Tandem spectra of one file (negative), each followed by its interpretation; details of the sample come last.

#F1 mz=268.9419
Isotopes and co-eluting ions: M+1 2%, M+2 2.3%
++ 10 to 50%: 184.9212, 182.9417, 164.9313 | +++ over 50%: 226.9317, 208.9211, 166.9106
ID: Reads as inorganic or metal-containing ion. Confidence 0.80. It comes off at 26.5 min.

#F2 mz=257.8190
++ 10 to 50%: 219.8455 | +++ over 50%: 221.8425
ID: Reads as inorganic or metal-containing ion. Confidence 0.80. It comes off at 27.1 min.

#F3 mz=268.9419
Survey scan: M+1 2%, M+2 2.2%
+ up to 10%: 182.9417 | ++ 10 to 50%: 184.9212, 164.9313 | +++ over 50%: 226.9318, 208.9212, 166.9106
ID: Reads as inorganic or metal-containing ion. Confidence 0.80. It comes off at 25.9 min.

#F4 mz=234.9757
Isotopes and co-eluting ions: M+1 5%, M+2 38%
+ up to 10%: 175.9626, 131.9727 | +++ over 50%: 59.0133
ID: Low-mass fragments fit 59.0133 C2H3O2-. Formula candidates: C6H4ClN2O6-, score 0.23. It comes off at 26.4 min.

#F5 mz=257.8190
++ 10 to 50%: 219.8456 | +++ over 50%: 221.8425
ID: Reads as inorganic or metal-containing ion. Confidence 0.80. It comes off at 26.1 min.

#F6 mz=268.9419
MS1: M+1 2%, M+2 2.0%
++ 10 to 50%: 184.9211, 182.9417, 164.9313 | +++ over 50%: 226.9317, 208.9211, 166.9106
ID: Reads as inorganic or metal-containing ion. Confidence 0.80. It comes off at 27.2 min.

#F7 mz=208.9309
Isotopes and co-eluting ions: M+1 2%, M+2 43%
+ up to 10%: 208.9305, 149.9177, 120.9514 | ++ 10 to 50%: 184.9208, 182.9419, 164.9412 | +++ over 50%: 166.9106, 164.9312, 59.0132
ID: Reads as inorganic or metal-containing ion. Confidence 0.80. It comes off at 27.1 min.

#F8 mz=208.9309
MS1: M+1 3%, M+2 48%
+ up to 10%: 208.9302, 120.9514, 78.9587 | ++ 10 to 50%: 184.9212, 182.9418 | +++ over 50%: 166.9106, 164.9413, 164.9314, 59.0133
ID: Reads as inorganic or metal-containing ion. Confidence 0.80. It comes off at 25.5 min.

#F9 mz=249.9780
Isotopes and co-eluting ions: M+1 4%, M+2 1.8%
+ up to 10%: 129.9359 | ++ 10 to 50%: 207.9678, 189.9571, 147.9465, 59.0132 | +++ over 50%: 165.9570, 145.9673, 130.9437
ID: Reads as inorganic or metal-containing ion. Confidence 0.80. It comes off at 27.1 min.

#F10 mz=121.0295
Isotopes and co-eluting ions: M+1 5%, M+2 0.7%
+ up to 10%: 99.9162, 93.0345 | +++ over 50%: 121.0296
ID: Likely formula C7H6O2 ([M-H]-, ion C7H5O2-). A better scan would help confirm this. Confidence 0.89. It comes off at 27.1 min.
Structure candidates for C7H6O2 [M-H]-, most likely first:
- 3-Hydroxybenzaldehyde, O=Cc1cccc(O)c1, p=27%
- 2-hydroxy-4-methylidenecyclohexa-2,5-dien-1-one, C=C1C=CC(=O)C(O)=C1, p=7%
- 2-Hydroxybenzaldehyde, O=Cc1ccccc1O, p=4%
- other, p=62%
Assigned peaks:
- 121.0296: C7H5O2- precursor
- 93.0345: C6H5O- loss of CO

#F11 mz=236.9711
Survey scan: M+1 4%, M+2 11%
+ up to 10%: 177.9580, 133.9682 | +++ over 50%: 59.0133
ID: Low-mass fragments fit 59.0133 C2H3O2-. Formula candidates: C6H5O8S-, score 0.71. The first would be C6H6O8S as [M-H]-. It comes off at 25.4 min.

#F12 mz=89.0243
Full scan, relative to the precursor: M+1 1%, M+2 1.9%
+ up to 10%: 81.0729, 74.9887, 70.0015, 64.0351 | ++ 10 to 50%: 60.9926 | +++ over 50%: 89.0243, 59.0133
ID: Likely formula C3H6O3 ([M-H]-, ion C3H5O3-). Confidence 0.86. It comes off at 26.2 min.
Structure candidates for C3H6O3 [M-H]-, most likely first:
- 2-methyloxirane-2,3-diol, CC1(O)OC1O, p=12%
- 3-hydroxypropionic acid, O=C(O)CCO, p=10%
- Methoxyacetic acid, COCC(=O)O, p=9%
- prop-1-ene-1,1,3-triol, OCC=C(O)O (in silico), p=3%
- other, p=66%
Assigned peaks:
- 89.0243: C3H5O3- precursor
- 60.9926: CHO3- loss of C2H4
- 59.0133: C2H3O2- loss of CH2O

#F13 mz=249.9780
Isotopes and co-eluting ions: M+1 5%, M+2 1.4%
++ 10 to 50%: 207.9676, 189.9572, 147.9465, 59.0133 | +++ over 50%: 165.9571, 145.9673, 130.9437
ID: Reads as inorganic or metal-containing ion. Confidence 0.80. It comes off at 26.2 min.

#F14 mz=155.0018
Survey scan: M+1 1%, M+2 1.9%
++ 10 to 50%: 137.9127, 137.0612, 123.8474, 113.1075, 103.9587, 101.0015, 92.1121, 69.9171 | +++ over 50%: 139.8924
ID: Reads as inorganic or metal-containing ion. A better scan would help confirm this. Confidence 0.78. It comes off at 26.5 min.

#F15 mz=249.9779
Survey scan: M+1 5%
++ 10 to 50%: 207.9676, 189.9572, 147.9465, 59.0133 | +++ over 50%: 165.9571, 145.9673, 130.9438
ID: Reads as inorganic or metal-containing ion. Confidence 0.80. It comes off at 25.9 min.

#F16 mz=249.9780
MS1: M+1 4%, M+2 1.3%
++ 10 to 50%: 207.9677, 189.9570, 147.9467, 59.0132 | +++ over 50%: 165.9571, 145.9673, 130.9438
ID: Reads as inorganic or metal-containing ion. Confidence 0.80. It comes off at 25.4 min.

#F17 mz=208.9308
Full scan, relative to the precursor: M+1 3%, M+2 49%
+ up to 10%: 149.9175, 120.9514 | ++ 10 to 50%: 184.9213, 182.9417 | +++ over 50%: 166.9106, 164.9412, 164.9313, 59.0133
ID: Reads as inorganic or metal-containing ion. Confidence 0.80. It comes off at 26.6 min.

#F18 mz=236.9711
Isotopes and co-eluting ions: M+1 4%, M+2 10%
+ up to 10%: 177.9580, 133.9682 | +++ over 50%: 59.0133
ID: Low-mass fragments fit 59.0133 C2H3O2-. Formula candidates: C6H5O8S-, score 0.74. The first would be C6H6O8S as [M-H]-. It comes off at 26.5 min.

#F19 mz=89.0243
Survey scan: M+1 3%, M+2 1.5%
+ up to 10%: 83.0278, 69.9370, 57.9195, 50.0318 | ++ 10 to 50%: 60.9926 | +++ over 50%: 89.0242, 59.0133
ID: Ion formula probably C3H5O3-. Confidence 0.73. It comes off at 26.6 min.
Structure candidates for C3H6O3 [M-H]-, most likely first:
- 3-hydroxypropionic acid, O=C(O)CCO, p=10%
- oxetane-2,2-diol, OC1(O)CCO1, p=7%
- Methoxyacetic acid, COCC(=O)O, p=4%
- 3-(hydroxymethyl)oxiran-2-ol, OCC1OC1O, p=3%
- 2-methyloxirane-2,3-diol, CC1(O)OC1O, p=3%
- other, p=73%
Assigned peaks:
- 89.0242: C3H5O3- precursor
- 60.9926: CHO3- loss of C2H4
- 59.0133: C2H3O2- loss of CH2O

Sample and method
Species: Mus musculus
Instrument: Thermo Exactive Plus Orbitrap
Study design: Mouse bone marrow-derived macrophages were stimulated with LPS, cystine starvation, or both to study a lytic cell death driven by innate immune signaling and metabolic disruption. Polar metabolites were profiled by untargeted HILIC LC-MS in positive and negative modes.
Time: 9 h
Material: bone marrow-derived macrophages
Genotype: wild type
Treatment: cystine starvation plus LPS
Method: HILIC, negative mode
Study: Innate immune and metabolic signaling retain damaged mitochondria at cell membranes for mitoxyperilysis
